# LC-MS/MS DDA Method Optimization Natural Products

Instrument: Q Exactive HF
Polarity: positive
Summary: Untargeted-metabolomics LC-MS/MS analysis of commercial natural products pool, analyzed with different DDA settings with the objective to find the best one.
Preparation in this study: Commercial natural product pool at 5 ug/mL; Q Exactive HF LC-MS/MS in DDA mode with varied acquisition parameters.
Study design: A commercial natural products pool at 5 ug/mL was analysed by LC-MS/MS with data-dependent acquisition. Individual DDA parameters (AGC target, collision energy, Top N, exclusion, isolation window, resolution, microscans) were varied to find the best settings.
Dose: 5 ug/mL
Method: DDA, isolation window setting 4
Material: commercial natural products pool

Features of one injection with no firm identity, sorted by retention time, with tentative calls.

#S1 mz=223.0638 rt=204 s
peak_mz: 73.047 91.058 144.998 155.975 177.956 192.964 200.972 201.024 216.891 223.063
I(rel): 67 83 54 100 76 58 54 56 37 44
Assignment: Reads as inorganic or metal-containing ion. This scan alone may not settle the call.

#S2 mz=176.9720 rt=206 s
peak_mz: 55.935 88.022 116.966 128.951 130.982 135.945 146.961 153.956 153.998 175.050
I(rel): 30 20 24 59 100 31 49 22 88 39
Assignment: Reads as inorganic or metal-containing ion. This scan alone may not settle the call.

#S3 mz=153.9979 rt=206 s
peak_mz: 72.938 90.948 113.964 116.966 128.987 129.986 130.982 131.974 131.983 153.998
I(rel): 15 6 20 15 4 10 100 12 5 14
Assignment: Reads as inorganic or metal-containing ion.

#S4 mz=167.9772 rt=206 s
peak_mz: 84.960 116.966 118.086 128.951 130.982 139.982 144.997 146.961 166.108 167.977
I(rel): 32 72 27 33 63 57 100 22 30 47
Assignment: Reads as inorganic or metal-containing ion.

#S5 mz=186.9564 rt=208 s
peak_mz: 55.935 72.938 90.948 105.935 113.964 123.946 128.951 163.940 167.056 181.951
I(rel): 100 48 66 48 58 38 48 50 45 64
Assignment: Reads as inorganic or metal-containing ion.

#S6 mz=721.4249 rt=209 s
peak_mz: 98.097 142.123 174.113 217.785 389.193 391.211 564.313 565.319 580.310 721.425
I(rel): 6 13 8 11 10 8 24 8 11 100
annotation: [C6H12N+] [C8H16NO+] [C8H16NO3+] - - [C20H32NaO6+] - - [C28H47NNaO10+ (loss of C8H15NO)] [C36H62N2NaO11+ (precursor)]
Assignment: Ion formula C36H62N2NaO11+; adduct and structure open.

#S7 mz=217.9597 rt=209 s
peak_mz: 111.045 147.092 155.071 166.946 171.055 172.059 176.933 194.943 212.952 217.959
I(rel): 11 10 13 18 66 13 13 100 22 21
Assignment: Reads as inorganic or metal-containing ion. This scan alone may not settle the call.

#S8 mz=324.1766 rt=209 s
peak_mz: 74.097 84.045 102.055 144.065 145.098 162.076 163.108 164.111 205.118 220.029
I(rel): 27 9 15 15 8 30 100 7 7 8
annotation: [C4H12N+] [C4H6NO+] [C4H8NO2+] [C6H10NO3+ (loss of C6H16N2O4)] [C6H13N2O2+ (loss of C6H13NO5)] [C6H12NO4+ (loss of C6H14N2O3)] [C6H15N2O3+ (loss of C6H11NO4)] - [C8H17N2O4+ (loss of C4H9NO3)] -
Assignment: C12H26N3O7+; most likely C12H25N3O7 as [M+H]+. No structure assigned.
Ranked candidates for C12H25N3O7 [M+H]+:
  4-O-(6-Amino-6-deoxy-glucopyranosyl)-2-deoxy-streptamine, NCC1OC(OC2C(N)CC(N)C(O)C2O)C(O)C(O)C1O 27%
  Paromamine, NC1CC(N)C(OC2OC(CO)C(O)C(O)C2N)C(O)C1O 21%
  Tobramycin, fragment AB or degraded, NC1CC(N)C(OC2OC(CO)C(O)C(N)C2O)C(O)C1O 10%
  something else 42%
